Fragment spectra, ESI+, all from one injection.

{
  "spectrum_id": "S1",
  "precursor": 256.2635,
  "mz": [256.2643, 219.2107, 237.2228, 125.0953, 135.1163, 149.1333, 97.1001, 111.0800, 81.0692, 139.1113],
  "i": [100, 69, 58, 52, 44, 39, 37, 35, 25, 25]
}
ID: Ion formula probably C16H34NO+. This scan alone may not settle the call. Retention time: 7.0 min.

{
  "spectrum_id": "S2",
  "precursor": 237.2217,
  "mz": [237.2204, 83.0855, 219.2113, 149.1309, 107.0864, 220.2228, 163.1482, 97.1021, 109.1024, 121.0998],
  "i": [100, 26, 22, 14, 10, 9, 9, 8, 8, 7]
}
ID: Ion formula C16H29O+; adduct and structure open. Retention time: 7.0 min.

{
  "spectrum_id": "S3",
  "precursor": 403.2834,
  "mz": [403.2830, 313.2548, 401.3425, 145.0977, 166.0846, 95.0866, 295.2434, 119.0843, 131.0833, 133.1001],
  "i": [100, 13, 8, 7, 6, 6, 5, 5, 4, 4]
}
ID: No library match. No formula scored well. Fragments with one fitting formula: 133.1001 C10H13+. Retention time: 7.0 min.

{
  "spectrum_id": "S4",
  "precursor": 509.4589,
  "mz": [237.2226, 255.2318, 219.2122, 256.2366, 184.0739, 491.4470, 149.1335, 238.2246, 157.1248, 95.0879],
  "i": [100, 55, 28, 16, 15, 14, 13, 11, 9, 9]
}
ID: Ion formula C32H61O4+; adduct and structure open. This scan alone may not settle the call. Retention time: 7.0 min.

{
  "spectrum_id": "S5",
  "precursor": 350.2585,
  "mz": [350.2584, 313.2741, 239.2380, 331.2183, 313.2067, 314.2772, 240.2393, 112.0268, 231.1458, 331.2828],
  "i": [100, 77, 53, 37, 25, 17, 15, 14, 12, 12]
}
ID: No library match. No formula scored well. Retention time: 7.0 min.

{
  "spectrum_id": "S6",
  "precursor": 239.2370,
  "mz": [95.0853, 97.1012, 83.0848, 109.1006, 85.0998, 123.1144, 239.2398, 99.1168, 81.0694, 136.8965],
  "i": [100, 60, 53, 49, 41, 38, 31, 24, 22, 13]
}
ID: C16H31O+; most likely C16H32O2 as [M+H-H2O]+. No structure assigned. Likely class: Fatty Acyls. This scan alone may not settle the call. (p = 0.85). Retention time: 7.0 min.
Annotated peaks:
  81.0694: C6H9+
  83.0848: C6H11+
  95.0853: C7H11+
  97.1012: C7H13+
  99.1168: C7H15+
  109.1006: C8H13+
Candidates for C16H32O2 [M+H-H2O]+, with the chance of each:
  Palmitic acid, CCCCCCCCCCCCCCCC(=O)O: 0.42
  2,3-dimethyltetradecanoic acid, CCCCCCCCCCCC(C)C(C)C(=O)O: 0.03
  none of these: 0.55

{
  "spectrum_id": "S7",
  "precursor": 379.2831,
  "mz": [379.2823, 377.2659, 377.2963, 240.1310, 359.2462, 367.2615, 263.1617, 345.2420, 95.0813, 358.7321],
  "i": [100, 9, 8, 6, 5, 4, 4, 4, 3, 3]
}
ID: Ion formula probably C23H39O4+. This scan alone may not settle the call. Retention time: 7.1 min.

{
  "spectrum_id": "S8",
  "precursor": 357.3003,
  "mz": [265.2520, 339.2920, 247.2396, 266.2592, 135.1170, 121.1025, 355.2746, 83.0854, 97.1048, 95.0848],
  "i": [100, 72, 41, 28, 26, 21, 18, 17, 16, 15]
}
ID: Ion formula C21H41O4+; adduct and structure open. This scan alone may not settle the call. Retention time: 7.1 min.

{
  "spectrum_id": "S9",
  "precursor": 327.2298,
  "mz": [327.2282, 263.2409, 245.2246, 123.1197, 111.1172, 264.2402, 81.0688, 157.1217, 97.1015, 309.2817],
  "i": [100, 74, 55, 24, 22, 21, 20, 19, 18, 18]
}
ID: Ion formula probably C20H32NaO2+. This scan alone may not settle the call. Retention time: 7.1 min.

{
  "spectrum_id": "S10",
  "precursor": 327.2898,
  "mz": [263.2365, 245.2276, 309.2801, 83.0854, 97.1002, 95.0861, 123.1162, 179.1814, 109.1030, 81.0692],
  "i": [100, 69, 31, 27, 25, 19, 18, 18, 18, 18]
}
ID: C20H39O3+; most likely C20H38O3 as [M+H]+. No structure assigned. (p = 0.76). Retention time: 7.1 min.
Annotated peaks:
  81.0692: C6H9+
  83.0854: C6H11+
  95.0861: C7H11+
  97.1002: C7H13+
  123.1162: C9H15+
  263.2365: C18H31O+

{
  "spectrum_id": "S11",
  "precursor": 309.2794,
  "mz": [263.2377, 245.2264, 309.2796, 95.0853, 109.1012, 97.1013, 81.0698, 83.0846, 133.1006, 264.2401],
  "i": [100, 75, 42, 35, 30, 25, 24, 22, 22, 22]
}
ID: Tentatively the lipid FA 18:2 ethyl ester (C20H36O2, [M+H]+). (p = 0.51). Retention time: 7.1 min.
Annotated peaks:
  81.0698: C6H9+
  83.0846: C6H11+
  95.0853: C7H11+
  97.1013: C7H13+
  109.1012: C8H13+
  133.1006: C10H13+
  245.2264: C18H29+
  263.2377: C18H31O+
  309.2796: C20H37O2+ precursor

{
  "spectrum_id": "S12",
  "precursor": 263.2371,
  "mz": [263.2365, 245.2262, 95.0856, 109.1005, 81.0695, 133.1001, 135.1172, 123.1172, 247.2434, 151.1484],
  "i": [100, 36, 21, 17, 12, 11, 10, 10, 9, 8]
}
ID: Ion formula C18H31O+; adduct and structure open. (p = 1.00). Retention time: 7.1 min.
Annotated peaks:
  81.0695: C6H9+
  95.0856: C7H11+
  109.1005: C8H13+
  123.1172: C9H15+
  133.1001: C10H13+
  135.1172: C10H15+
  151.1484: C11H19+
  245.2262: C18H29+
  263.2365: C18H31O+ precursor

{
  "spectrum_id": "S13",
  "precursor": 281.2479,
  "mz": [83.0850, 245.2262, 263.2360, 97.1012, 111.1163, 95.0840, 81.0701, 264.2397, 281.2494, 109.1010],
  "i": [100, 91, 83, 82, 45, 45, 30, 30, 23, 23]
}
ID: C18H33O2+; most likely C18H32O2 as [M+H]+. No structure assigned. (p = 0.83). Retention time: 7.2 min.
Annotated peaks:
  81.0701: C6H9+
  83.0850: C6H11+
  97.1012: C7H13+
  109.1010: C8H13+
  111.1163: C8H15+
  245.2262: C18H29+
  263.2360: C18H31O+
  281.2494: C18H33O2+ precursor

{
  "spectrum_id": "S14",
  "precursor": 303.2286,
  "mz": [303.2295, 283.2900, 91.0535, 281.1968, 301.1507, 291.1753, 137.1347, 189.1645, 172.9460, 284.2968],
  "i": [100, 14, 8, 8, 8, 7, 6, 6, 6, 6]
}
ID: Ion formula probably C18H32NaO2+. This scan alone may not settle the call. Retention time: 7.2 min.

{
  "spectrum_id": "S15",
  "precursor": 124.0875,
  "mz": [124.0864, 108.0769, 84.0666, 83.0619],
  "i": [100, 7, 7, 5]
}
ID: Ion formula probably C6H10N3+. Retention time: 7.2 min.

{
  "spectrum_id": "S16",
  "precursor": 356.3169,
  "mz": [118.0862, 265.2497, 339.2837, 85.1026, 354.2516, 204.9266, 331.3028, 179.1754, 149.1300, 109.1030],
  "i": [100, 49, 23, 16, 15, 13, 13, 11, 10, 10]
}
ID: [M+H]+ of C21H41NO3; a weak lead is N-Palmitoyl valine, CCCCCCCCCCCCCCCC(=O)NC(C(=O)O)C(C)C or something close to it. Some main peaks are unassigned, so the spectrum may be mixed. Retention time: 7.2 min.

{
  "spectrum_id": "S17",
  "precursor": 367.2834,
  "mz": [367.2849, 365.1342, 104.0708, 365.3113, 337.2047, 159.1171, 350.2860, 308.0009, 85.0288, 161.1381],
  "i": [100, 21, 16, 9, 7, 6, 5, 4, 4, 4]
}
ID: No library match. No formula scored well. Fragments with one fitting formula: 159.1171 C12H15+, 104.0708 C4H10NO2+, 85.0288 C4H5O2+. Retention time: 7.2 min.

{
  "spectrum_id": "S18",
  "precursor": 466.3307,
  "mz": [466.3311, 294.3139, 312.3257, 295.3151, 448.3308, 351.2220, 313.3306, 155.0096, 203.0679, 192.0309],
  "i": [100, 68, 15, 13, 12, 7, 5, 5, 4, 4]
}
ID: Tentatively the lipid LPE O-18:1 (C23H48NO6P, [M+H]+). (p = 0.66). Retention time: 7.3 min.
Annotated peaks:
  155.0096: C3H8O5P+
  203.0679: C5H16O6P+
  294.3139: C20H40N+
  312.3257: C20H42NO+
  466.3311: C23H49NO6P+ precursor

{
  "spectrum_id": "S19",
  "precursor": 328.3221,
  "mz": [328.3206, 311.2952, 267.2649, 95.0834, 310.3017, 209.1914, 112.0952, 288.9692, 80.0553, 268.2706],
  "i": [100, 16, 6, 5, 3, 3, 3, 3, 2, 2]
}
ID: Ion formula C20H42NO2+; adduct and structure open. Retention time: 7.3 min.

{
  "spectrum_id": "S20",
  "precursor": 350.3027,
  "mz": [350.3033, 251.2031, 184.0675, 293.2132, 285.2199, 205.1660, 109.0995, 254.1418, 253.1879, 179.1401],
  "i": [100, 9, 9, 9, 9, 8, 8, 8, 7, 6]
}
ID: Ion formula C20H41NNaO2+; adduct and structure open. Another ion of the same compound would help confirm this. Retention time: 7.3 min.

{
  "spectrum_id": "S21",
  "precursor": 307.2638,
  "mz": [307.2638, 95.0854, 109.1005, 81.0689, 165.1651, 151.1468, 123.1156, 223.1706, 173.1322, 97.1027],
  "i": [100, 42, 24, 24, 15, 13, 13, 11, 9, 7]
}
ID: Ion formula C20H35O2+; adduct and structure open. This scan alone may not settle the call. (p = 0.98). Retention time: 7.3 min.
Annotated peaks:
  81.0689: C6H9+
  95.0854: C7H11+
  109.1005: C8H13+
  307.2638: C20H35O2+ precursor

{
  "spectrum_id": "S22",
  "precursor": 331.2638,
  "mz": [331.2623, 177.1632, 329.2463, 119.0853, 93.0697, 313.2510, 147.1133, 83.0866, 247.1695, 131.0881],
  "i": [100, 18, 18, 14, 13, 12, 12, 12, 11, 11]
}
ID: Ion formula C22H35O2+; adduct and structure open. Retention time: 7.3 min.

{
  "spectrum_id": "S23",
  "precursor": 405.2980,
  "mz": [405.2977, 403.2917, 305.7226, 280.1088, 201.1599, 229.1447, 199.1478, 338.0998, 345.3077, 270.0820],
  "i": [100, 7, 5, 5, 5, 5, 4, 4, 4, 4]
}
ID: Ion formula probably C23H42NaO4+. Another ion of the same compound would help confirm this. Retention time: 7.3 min.

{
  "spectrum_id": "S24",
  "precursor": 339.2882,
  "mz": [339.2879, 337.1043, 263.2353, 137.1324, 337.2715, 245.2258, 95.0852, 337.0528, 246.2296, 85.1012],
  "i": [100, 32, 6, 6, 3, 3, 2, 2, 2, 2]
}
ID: Ion formula probably C21H39O3+. This scan alone may not settle the call. Retention time: 7.4 min.

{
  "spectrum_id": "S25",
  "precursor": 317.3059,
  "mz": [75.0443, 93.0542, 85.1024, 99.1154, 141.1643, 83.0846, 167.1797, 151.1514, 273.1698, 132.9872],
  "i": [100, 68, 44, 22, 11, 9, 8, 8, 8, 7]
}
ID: C19H41O3+; most likely C19H40O3 as [M+H]+. No structure assigned. This scan alone may not settle the call. (p = 0.76). Retention time: 7.4 min.
Annotated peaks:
  75.0443: C3H7O2+
  83.0846: C6H11+
  93.0542: C3H9O3+
  141.1643: C10H21+
  167.1797: C12H23+

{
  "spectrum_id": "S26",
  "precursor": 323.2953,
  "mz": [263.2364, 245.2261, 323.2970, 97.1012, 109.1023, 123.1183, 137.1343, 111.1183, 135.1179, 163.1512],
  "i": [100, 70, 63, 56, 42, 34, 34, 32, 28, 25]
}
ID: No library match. Formula candidates: C21H39O2+ (score 0.63, explains 52%). The first would be C21H38O2 as [M+H]+. If C21H39O2+: main product ions: 263.2364 C18H31O+, 245.2261 C18H29+, 97.1012 C7H13+. Retention time: 7.4 min.

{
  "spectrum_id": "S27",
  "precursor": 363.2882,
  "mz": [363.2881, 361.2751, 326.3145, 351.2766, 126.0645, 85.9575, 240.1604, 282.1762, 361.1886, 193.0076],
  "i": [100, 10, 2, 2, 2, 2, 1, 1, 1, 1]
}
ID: Ion formula C21H40NaO3+; adduct and structure open. Another ion of the same compound would help confirm this. Retention time: 7.4 min.

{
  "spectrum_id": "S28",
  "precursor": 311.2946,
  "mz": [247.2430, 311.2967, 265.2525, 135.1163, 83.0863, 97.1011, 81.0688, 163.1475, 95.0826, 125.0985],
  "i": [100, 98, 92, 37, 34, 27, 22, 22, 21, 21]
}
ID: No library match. No formula scored well. Precursor loses C2H6O to 265.2525. Fragments with one fitting formula: 97.1011 C7H13+. Retention time: 7.4 min.

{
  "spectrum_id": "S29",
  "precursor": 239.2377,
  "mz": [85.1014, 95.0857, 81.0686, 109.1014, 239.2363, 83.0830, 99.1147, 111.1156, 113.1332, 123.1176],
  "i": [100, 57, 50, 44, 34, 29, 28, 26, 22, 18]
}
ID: C16H31O+; most likely C16H32O2 as [M+H-H2O]+. No structure assigned. This scan alone may not settle the call. (p = 0.85). Retention time: 7.4 min.
Annotated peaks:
  85.1014: C6H13+
  95.0857: C7H11+
  109.1014: C8H13+
  111.1156: C8H15+
  113.1332: C8H17+
  239.2363: C16H31O+ precursor
Candidates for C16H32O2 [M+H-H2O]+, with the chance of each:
  Palmitic acid, CCCCCCCCCCCCCCCC(=O)O: 0.42
  2,3-dimethyltetradecanoic acid, CCCCCCCCCCCC(C)C(C)C(=O)O: 0.03
  none of these: 0.55

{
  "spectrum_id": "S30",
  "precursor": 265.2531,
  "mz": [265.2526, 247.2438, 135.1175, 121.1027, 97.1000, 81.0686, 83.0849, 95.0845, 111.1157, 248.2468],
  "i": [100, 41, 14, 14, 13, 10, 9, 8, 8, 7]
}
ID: Ion formula C18H33O+; adduct and structure open. This scan alone may not settle the call. Retention time: 7.5 min.

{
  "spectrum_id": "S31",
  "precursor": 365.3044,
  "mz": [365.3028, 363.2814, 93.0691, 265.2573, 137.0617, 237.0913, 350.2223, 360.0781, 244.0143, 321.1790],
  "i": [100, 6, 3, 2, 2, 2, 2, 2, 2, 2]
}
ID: Ion formula probably C23H41O3+. This scan alone may not settle the call. Retention time: 7.5 min.

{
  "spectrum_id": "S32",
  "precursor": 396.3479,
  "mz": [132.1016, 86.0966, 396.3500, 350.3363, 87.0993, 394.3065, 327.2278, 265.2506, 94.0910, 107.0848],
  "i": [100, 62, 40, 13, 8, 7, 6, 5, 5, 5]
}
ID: Tentatively the lipid FA 18:1 amide of leucine (C24H45NO3, [M+H]+). This scan alone may not settle the call. (p = 0.69). Retention time: 7.5 min.
Annotated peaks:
  86.0966: C5H12N+
  107.0848: C8H11+
  132.1016: C6H14NO2+
  396.3500: C24H46NO3+ precursor

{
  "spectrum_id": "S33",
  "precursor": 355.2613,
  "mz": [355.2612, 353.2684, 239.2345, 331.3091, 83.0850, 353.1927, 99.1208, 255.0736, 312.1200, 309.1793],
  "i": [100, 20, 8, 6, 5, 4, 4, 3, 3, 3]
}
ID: Ion formula C22H36NaO2+; adduct and structure open. Another ion of the same compound would help confirm this. Retention time: 7.6 min.

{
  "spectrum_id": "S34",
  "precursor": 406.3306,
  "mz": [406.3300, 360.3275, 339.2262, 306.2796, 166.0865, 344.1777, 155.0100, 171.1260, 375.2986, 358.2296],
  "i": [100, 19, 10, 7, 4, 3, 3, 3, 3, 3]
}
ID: Ion formula C25H44NO3+; adduct and structure open. This scan alone may not settle the call. Retention time: 7.6 min.

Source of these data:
Organism or sample type: Homo sapiens
Acquired on: impact
Sample: extract: ethanol-water (9:1); time: day 0; method: C18 reverse phase, ESI positive, Maxis Impact HD; material: feces; clinical group: healthy
Dataset: Malawi Legume Study
Repository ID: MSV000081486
